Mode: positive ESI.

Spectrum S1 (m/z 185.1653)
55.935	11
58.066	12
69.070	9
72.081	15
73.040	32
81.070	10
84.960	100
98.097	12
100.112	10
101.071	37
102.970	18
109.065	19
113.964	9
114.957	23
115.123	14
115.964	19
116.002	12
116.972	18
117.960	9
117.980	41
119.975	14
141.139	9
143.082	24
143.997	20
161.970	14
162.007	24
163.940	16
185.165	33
Best ion formula, uncertain: C10H21N2O+. The call may need more than this one scan. Some main peaks are unassigned, so the spectrum may be mixed. RT = 174 s

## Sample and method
This injection: blank or medium control
MassIVE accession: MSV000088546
